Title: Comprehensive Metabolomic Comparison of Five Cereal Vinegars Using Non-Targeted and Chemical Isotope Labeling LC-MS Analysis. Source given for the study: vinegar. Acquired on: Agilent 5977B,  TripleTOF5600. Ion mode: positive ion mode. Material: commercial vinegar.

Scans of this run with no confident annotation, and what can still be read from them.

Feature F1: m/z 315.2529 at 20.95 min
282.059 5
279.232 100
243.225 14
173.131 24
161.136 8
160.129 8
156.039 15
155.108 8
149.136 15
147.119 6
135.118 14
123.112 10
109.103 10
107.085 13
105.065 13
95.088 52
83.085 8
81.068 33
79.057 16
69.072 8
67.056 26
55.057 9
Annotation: Best ion formula, uncertain: C18H35O4+. This ion alone may not settle the call.

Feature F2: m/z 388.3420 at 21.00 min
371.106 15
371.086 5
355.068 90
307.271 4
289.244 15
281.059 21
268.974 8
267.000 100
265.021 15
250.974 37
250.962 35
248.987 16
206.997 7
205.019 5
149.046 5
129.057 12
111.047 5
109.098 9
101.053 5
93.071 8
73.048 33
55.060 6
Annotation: Reads as siloxane background ion. Estimated probability 0.95.

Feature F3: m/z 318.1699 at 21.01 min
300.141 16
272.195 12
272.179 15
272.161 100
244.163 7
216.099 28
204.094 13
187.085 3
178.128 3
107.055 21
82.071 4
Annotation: Best ion formula, uncertain: C18H24NO4+.

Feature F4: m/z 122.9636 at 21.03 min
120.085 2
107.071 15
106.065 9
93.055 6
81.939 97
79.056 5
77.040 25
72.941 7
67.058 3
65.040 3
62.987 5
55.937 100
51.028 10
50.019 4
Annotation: Reads as inorganic or metal-containing ion. Estimated probability 0.80.

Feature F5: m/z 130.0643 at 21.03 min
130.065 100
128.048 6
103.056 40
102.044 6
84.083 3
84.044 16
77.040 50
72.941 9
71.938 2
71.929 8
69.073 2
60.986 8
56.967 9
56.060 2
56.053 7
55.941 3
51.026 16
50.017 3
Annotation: No confident match or formula.

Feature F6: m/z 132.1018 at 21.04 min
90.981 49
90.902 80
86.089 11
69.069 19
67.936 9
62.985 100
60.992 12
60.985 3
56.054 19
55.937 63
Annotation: Composition C6H14NO2+; not identified further. A better scan would help confirm this. Much of the strong signal is not assigned to this ion.

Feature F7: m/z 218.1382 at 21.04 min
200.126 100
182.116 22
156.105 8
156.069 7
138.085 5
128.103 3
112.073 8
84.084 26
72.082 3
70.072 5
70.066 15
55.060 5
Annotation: Best ion formula, uncertain: C10H20NO4+. The call may need more than this one scan.

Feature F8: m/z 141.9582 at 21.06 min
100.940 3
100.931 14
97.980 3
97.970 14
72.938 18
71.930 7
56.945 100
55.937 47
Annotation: Reads as inorganic or metal-containing ion. Estimated probability 0.80.

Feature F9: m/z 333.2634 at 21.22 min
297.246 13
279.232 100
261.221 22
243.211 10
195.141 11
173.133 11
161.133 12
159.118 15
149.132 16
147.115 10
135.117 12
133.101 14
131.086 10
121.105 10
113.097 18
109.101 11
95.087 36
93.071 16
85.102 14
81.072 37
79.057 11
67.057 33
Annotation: Losses from the precursor: 3 H2O to 279.232. Small ions: 173.133 C13H17+, 161.133 C12H17+, 159.118 C12H15+, 135.117 C10H15+, 133.101 C10H13+, 131.086 C10H11+, 113.097 C7H13O+, 109.101 C8H13+, 95.087 C7H11+, 93.071 C7H9+, 85.102 C6H13+.

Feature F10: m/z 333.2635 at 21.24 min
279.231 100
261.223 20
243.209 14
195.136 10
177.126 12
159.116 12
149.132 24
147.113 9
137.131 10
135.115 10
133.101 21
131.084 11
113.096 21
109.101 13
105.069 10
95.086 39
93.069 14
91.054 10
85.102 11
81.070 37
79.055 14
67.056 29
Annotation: Losses from the precursor: 3 H2O to 279.231. Small ions: 109.101 C8H13+, 105.069 C8H9+, 95.086 C7H11+, 91.054 C7H7+, 85.102 C6H13+, 81.070 C6H9+, 79.055 C6H7+. Tentative formulas, best first: C18H37O5+ (74% of fragment height).

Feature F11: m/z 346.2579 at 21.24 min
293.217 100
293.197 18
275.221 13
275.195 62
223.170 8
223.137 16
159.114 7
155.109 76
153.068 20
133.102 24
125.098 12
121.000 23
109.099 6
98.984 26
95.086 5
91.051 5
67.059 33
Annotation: Best ion formula, uncertain: C18H36NO5+. Much of the strong signal is not assigned to this ion.

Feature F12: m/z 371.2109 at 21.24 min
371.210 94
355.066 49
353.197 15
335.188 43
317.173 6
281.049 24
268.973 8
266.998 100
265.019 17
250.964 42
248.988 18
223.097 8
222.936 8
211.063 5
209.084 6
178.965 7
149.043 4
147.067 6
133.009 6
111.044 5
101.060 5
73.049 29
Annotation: Reads as siloxane background ion. Estimated probability 0.95.

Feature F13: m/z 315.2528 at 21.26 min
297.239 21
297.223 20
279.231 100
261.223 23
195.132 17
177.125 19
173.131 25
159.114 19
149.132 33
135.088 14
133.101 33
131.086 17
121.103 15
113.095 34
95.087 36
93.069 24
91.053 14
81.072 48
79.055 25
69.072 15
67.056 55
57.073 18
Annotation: Best ion formula, uncertain: C18H35O4+. This ion alone may not settle the call.

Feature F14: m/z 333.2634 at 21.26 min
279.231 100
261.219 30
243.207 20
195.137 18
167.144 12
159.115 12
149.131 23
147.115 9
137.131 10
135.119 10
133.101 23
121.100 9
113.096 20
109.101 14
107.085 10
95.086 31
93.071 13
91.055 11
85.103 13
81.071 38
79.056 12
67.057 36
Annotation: Small ions: 109.101 C8H13+, 95.086 C7H11+, 93.071 C7H9+, 91.055 C7H7+, 79.056 C6H7+.

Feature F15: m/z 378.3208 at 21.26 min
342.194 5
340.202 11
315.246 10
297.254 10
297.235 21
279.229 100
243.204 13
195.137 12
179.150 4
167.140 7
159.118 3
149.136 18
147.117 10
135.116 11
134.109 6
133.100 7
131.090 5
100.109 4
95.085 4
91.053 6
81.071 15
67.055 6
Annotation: Small ions: 147.117 C11H15+, 81.071 C6H9+, 67.055 C5H7+.

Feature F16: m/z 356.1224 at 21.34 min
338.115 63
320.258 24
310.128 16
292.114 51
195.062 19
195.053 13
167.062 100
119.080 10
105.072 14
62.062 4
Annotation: Tentative formulas, best first: C16H20F2N3O2S+ (72% of fragment height).

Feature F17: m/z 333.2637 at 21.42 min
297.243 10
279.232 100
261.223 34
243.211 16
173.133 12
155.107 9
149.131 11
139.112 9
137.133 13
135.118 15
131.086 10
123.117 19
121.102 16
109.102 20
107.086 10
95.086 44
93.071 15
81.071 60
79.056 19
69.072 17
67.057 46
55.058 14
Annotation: Best ion formula, uncertain: C18H37O5+. This ion alone may not settle the call. Estimated probability 0.73.
Peaks: 93.071: C7H9+ | 95.086: C7H11+ | 107.086: C8H11+ | 109.102: C8H13+ | 121.102: C9H13+ | 123.117: C9H15+ | 131.086: C10H11+ | 135.118: C10H15+ | 137.133: C10H17+ | 139.112: C9H15O+ | 155.107: C9H15O2+ | 173.133: C13H17+ | 243.211: C18H27+ loss of H10O5 | 261.223: C18H29O+ loss of H8O4 | 279.232: C18H31O2+ loss of 3 H2O | 297.243: C18H33O3+ loss of 2 H2O

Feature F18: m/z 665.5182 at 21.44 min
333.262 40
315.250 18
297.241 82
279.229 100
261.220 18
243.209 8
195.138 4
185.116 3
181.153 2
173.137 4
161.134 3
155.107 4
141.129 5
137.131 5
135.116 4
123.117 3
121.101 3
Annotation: Composition C36H73O10+; not identified further. Estimated probability 0.99.
Peaks: 261.220: C18H29O+ | 297.241: C18H33O3+ | 333.262: C18H37O5+

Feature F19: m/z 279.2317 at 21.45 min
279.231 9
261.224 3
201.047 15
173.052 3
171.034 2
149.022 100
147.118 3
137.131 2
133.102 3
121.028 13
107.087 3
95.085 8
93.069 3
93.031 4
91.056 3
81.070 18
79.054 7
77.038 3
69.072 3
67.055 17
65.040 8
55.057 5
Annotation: Small ions: 81.070 C6H9+, 79.054 C6H7+, 67.055 C5H7+.

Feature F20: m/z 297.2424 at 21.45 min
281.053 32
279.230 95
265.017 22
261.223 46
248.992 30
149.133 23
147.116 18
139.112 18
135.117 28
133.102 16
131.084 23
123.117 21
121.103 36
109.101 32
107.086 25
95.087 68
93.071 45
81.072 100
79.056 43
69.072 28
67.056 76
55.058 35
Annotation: Best ion formula, uncertain: C18H33O3+. A better scan would help confirm this.

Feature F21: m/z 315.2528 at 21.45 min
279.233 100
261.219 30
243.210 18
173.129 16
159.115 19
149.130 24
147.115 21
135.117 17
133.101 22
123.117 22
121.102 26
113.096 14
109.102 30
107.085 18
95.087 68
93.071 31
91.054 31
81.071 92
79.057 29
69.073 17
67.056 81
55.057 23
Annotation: C18H35O4+; most likely C18H34O4 as [M+H]+. No structure assigned. Estimated probability 0.91.
Peaks: 81.071: C6H9+ | 91.054: C7H7+ | 93.071: C7H9+ | 95.087: C7H11+ | 107.085: C8H11+ | 109.102: C8H13+ | 113.096: C7H13O+ | 121.102: C9H13+ | 123.117: C9H15+ | 133.101: C10H13+ | 135.117: C10H15+ | 243.210: C18H27+ loss of H8O4 | 279.233: C18H31O2+ loss of 2 H2O

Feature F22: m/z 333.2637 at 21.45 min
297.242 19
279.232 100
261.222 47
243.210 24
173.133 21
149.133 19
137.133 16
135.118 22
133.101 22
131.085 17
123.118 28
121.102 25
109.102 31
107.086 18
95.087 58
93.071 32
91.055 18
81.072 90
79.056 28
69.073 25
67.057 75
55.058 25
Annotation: Best ion formula, uncertain: C18H37O5+. This ion alone may not settle the call. Estimated probability 0.76.
Peaks: 91.055: C7H7+ | 93.071: C7H9+ | 107.086: C8H11+ | 109.102: C8H13+ | 121.102: C9H13+ | 123.118: C9H15+ | 131.085: C10H11+ | 133.101: C10H13+ | 135.118: C10H15+ | 137.133: C10H17+ | 149.133: C11H17+ | 173.133: C13H17+ | 243.210: C18H27+ loss of H10O5 | 261.222: C18H29O+ loss of H8O4 | 279.232: C18H31O2+ loss of 3 H2O | 297.242: C18H33O3+ loss of 2 H2O
